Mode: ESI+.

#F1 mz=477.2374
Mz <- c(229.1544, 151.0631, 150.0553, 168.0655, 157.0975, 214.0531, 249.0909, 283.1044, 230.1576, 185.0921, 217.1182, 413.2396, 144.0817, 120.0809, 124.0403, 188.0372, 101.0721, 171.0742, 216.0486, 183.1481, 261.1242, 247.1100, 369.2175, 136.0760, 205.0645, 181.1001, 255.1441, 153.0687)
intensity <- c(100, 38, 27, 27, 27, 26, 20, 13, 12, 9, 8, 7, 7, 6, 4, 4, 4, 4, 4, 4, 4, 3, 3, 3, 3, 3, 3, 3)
annotation <- c("C11H21N2O3+", NA, "C8H8NO2+", "C8H10NO3+", "C7H13N2O2+", "C9H12NO3S+", NA, NA, NA, "C8H13N2O3+", "C9H17N2O4+", NA, "C10H10N+", "C8H10N+", "C6H6NO2+", "C7H10NO3S+", NA, NA, NA, NA, NA, NA, NA, NA, NA, NA, NA, NA)
Ion C20H37N4O7S+, likely [M+H]+ of C20H36N4O7S; structure open. RT 149 s.

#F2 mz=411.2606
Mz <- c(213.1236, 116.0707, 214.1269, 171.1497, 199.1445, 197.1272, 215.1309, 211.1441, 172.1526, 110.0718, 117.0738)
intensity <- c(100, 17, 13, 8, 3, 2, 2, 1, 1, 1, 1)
annotation <- c("C10H17N2O3+", "C5H10NO2+", NA, "C9H19N2O+", NA, NA, NA, NA, NA, NA, NA)
Likely CC(C)C(N)C(=O)NC(C(=O)N1CCCC1C(=O)N1CCCC1C(=O)O)C(C)C or a close isomer (C20H34N4O5, [M+H]+). Likely class: Polypeptides. RT 150 s.
Candidates for C20H34N4O5 [M+H]+, with the chance of each: CC(C)C(N)C(=O)NC(C(=O)N1CCCC1C(=O)N1CCCC1C(=O)O)C(C)C (78%) | other (22%)

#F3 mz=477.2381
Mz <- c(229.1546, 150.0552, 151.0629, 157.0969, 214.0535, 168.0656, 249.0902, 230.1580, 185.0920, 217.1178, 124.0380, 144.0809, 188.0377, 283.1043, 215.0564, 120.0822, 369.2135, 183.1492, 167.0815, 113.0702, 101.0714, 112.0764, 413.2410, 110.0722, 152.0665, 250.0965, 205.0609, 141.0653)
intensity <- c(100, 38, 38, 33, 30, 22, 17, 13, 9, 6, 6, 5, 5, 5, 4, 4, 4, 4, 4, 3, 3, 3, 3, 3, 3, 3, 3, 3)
annotation <- c("C11H21N2O3+", "C8H8NO2+", NA, "C7H13N2O2+", "C9H12NO3S+", "C8H10NO3+", NA, NA, "C8H13N2O3+", "C9H17N2O4+", NA, "C10H10N+", "C7H10NO3S+", NA, NA, NA, NA, NA, NA, NA, NA, NA, NA, NA, NA, NA, NA, NA)
Ion C20H37N4O7S+, likely [M+H]+ of C20H36N4O7S; structure open. Likely class: Polypeptides. RT 150 s.
Candidates for C20H36N4O7S [M+H]+, with the chance of each: CCC(C)C(NC(=O)C1CCCN1C(=O)C(CCS(C)=O)NC(=O)C(N)C(C)O)C(=O)O (in silico) (8%) | CC(C)CC(NC(=O)C1CCCN1C(=O)C(CCS(C)=O)NC(=O)C(N)C(C)O)C(=O)O (in silico) (3%) | other (89%)

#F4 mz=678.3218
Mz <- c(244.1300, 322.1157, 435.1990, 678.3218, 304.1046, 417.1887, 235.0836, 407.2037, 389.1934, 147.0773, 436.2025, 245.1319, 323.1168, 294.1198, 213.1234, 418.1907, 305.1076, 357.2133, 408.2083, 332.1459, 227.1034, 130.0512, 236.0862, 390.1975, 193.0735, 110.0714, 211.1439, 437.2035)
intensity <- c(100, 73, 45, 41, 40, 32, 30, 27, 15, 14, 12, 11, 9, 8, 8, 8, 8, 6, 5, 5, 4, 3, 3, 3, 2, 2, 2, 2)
annotation <- c(NA, NA, NA, "C29H44N9O10+ (precursor)", NA, NA, NA, NA, NA, "C5H11N2O3+", NA, NA, NA, NA, NA, NA, NA, NA, NA, NA, NA, NA, NA, NA, NA, NA, NA, NA)
Ion formula probably C29H44N9O10+. RT 158 s.

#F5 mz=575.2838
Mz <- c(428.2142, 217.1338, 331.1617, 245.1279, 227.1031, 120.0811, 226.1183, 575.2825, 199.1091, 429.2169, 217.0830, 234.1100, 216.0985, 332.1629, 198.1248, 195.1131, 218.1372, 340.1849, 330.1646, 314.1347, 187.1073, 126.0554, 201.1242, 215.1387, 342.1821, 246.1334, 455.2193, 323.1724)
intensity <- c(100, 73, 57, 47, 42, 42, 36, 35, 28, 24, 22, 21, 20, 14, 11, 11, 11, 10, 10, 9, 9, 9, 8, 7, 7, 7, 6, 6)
annotation <- c(NA, "C13H17N2O+", NA, "C14H17N2O2+", NA, "C8H10N+", "C10H16N3O3+", "C27H39N6O8+ (precursor)", "C9H15N2O3+", NA, NA, NA, "C8H14N3O4+", NA, "C9H16N3O2+", "C10H15N2O2+", NA, NA, NA, "C13H20N3O6+", "C8H15N2O3+", "C6H8NO2+", "C9H17N2O3+", "C10H19N2O3+", NA, NA, NA, NA)
Likely NC(=O)CCC(NC(=O)C1CCCN1C(=O)C1CCCN1C(=O)C(N)Cc1ccccc1)C(=O)NC(CO)C(=O)O or a close isomer (C27H38N6O8, [M+H]+). Likely class: Polypeptides. RT 158 s.
Candidates for C27H38N6O8 [M+H]+, with the chance of each: NC(=O)CCC(NC(=O)C1CCCN1C(=O)C1CCCN1C(=O)C(N)Cc1ccccc1)C(=O)NC(CO)C(=O)O (74%) | other (26%)

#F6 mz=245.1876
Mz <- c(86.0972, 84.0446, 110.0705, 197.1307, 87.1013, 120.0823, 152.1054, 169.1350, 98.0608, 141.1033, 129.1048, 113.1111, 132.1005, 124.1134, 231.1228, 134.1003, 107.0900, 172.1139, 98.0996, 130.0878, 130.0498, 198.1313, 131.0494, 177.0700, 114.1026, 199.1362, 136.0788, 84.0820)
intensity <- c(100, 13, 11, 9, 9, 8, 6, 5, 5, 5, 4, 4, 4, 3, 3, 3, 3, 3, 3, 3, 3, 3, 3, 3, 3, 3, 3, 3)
annotation <- c("C5H12N+", "C4H6NO+", NA, "C10H17N2O2+", NA, "C8H10N+", "C9H14NO+", "C9H17N2O+", "C5H8NO+", "C7H13N2O+", NA, NA, NA, NA, NA, NA, NA, NA, NA, NA, NA, NA, NA, NA, NA, NA, NA, NA)
Ion C12H25N2O3+, likely [M+H]+ of C12H24N2O3; structure open. Likely class: Carboxylic acids and derivatives. RT 167 s.
Candidates for C12H24N2O3 [M+H]+, with the chance of each: Leucylleucine, CC(C)CC(N)C(=O)NC(CC(C)C)C(=O)O (20%) | H-Leu-Ile-OH, CCC(C)C(NC(=O)C(N)CC(C)C)C(=O)O (4%) | other (76%)

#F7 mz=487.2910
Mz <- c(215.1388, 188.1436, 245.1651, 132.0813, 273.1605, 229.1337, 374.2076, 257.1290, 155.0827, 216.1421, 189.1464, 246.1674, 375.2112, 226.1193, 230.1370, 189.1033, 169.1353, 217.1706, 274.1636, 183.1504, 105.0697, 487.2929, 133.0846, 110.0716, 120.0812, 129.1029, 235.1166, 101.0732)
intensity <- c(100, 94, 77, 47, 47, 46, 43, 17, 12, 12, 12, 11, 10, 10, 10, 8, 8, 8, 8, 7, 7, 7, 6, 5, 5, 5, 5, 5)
annotation <- c("C10H19N2O3+", "C13H18N+", "C15H21N2O+", "C9H10N+", "C16H21N2O2+", "C14H17N2O+", NA, "C15H17N2O2+", "C7H11N2O2+", NA, NA, NA, NA, "C10H16N3O3+", NA, "C11H13N2O+", "C9H17N2O+", "C14H21N2+", NA, "C10H19N2O+", "C8H9+", "C26H39N4O5+ (precursor)", NA, "C5H8N3+", "C8H10N+", "C6H13N2O+", NA, NA)
Ion C26H39N4O5+, likely [M+H]+ of C26H38N4O5; structure open. RT 256 s.

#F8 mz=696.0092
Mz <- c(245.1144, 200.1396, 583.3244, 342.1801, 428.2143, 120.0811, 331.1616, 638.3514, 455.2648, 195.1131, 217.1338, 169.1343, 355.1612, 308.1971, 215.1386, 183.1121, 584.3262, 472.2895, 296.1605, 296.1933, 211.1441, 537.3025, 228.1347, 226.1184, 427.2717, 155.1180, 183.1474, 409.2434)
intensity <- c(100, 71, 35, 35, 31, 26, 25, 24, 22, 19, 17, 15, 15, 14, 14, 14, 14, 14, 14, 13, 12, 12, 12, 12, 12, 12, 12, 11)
Not annotated. RT 266 s.

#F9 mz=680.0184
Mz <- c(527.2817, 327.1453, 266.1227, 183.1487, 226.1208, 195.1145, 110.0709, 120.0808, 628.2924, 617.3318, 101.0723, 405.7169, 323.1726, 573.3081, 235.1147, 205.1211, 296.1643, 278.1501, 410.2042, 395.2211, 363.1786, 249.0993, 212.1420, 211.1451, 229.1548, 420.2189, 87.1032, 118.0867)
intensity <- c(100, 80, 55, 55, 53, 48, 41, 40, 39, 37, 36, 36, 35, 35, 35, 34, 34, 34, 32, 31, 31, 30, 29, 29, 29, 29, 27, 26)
Low-mass fragments fit 118.0867 C5H12NO2+, 101.0723 C4H9N2O+. RT 281 s.

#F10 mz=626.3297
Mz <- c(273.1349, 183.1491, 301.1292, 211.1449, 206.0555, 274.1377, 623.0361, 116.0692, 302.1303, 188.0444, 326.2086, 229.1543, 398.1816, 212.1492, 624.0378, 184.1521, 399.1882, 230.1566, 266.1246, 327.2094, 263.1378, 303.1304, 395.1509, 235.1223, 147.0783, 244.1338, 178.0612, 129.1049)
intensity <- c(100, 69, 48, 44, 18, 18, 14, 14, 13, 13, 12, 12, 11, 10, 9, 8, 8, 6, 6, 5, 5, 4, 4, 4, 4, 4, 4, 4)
annotation <- c(NA, "C10H19N2O+", NA, "C11H19N2O2+", "C9H8N3O3+", NA, NA, NA, NA, NA, NA, "C11H21N2O3+", NA, NA, NA, NA, NA, "C15H20NO+", NA, NA, NA, "C11H19N4O6+", NA, "C16H15N2+", NA, NA, NA, NA)
Ion C31H44N7O7+, likely [M+H]+ of C31H43N7O7; structure open. RT 286 s.

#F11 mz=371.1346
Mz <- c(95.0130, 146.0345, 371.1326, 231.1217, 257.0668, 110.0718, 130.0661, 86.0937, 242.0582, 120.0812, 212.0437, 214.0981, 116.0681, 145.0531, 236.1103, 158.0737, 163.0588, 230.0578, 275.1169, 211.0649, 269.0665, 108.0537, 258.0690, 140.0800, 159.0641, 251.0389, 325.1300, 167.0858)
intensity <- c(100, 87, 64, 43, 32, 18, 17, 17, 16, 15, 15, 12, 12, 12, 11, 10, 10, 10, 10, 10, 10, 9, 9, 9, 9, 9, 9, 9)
Ranked ion formulas (unconfirmed): C18H19N4O5+, score 0.36. RT 289 s.

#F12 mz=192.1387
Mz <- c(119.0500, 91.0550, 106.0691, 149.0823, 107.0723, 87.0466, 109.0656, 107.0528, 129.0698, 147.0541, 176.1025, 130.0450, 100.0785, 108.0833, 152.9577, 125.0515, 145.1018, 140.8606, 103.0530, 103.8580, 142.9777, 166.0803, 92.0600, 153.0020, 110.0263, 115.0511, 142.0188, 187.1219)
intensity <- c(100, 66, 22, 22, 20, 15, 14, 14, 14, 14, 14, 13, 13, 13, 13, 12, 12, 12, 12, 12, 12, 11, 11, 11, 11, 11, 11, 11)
Ion C12H18NO+, likely [M+H]+ of C12H17NO; structure open. Some main peaks are unassigned, so the spectrum may be mixed. RT 307 s.

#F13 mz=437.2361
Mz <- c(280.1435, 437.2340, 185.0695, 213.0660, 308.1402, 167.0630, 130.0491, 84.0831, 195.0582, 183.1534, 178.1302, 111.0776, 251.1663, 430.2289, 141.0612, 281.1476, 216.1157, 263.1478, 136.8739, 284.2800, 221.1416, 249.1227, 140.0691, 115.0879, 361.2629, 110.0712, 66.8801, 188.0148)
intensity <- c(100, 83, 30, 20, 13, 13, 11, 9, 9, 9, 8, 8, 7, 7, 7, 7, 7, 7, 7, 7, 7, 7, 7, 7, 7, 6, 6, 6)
Low-mass fragments fit 115.0879 C5H11N2O+. RT 308 s.

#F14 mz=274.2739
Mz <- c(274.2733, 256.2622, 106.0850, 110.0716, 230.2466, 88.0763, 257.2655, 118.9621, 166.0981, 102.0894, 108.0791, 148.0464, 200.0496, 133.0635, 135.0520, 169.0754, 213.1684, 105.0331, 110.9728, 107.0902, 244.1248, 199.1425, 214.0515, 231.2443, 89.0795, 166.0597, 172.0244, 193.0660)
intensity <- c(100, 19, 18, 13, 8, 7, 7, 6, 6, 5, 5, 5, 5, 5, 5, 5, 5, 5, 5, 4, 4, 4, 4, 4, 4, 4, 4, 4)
Ion formula probably C16H36NO2+. RT 316 s.

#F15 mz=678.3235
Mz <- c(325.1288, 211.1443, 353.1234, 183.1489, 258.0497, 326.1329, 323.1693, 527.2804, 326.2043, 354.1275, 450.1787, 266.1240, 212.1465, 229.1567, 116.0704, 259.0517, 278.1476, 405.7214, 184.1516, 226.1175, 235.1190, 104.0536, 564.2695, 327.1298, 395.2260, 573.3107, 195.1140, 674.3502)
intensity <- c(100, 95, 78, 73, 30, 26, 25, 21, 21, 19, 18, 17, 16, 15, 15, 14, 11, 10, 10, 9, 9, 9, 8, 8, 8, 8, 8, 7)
Low-mass fragments fit 116.0704 C5H10NO2+. RT 317 s.

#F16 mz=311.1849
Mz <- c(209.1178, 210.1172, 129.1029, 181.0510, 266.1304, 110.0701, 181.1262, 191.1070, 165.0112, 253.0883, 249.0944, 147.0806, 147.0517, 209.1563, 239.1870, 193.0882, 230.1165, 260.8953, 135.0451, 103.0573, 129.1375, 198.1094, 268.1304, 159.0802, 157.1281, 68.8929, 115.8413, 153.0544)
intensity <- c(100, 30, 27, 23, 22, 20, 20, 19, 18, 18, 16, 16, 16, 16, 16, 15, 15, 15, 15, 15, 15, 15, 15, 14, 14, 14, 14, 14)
Low-mass fragments fit 129.1375 C7H17N2+. RT 338 s.

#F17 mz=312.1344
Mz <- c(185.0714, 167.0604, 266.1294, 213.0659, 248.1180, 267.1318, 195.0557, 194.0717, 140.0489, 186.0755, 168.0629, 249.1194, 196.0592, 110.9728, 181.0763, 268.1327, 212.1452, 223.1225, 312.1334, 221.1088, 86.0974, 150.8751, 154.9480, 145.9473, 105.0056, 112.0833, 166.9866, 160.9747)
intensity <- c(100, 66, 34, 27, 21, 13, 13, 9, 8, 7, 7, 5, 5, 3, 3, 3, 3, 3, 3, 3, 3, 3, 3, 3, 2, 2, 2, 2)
annotation <- c("C11H9N2O+", "C11H7N2+", "C16H16N3O+", "C12H9N2O2+", "C16H14N3+", NA, "C12H7N2O+", "C12H8N3+", "C10H6N+", NA, NA, NA, NA, NA, NA, NA, NA, NA, "C17H18N3O3+ (precursor)", NA, NA, NA, NA, NA, NA, NA, NA, NA)
[M+H]+ of C17H17N3O3; best candidate, uncertain: CC(C)C(NC(=O)c1cc2c(cn1)[nH]c1ccccc12)C(=O)O. RT 344 s.
Candidates for C17H17N3O3 [M+H]+, with the chance of each: CC(C)C(NC(=O)c1cc2c(cn1)[nH]c1ccccc12)C(=O)O (57%) | CC(C)C(NC(=O)c1nccc2c1[nH]c1ccccc12)C(=O)O (in silico) (5%) | other (38%)

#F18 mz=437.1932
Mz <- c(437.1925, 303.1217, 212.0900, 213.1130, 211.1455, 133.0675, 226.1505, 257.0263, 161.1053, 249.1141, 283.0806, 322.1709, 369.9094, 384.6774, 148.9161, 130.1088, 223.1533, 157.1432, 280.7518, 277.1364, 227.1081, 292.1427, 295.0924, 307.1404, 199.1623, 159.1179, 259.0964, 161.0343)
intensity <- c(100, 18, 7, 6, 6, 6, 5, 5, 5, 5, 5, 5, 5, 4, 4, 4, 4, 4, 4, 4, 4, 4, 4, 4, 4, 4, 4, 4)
Low-mass fragments fit 157.1432 C7H17N4+. RT 354 s.

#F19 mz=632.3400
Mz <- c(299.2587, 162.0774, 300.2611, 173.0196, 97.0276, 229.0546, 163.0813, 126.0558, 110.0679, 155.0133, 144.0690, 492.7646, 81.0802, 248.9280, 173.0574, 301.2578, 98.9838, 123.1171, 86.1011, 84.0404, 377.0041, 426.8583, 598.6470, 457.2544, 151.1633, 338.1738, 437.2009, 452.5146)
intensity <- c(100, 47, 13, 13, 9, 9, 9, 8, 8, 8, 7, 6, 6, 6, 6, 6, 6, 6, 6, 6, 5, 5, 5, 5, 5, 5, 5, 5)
annotation <- c("C18H35O3+", "C6H12NO4+", NA, "C3H10O6P+", "C5H5O2+", "C6H13O9+", NA, "C6H8NO2+", NA, NA, NA, NA, NA, "C2H2O12P+", "C4H14O5P+", NA, "H4O4P+", "C9H15+", NA, NA, NA, NA, NA, "C20H42O9P+", NA, NA, NA, NA)
Ion C27H55NO13P+, likely [M+H]+ of C27H54NO13P; structure open. RT 361 s.

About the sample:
Source given for the study: environmental samples
MS platform: maXis
Preparation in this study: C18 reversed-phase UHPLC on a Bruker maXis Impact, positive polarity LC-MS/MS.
Material: bacterial isolate
Setting: cave
Data set: Cave Bacteria Metabolic Profiling
Accession: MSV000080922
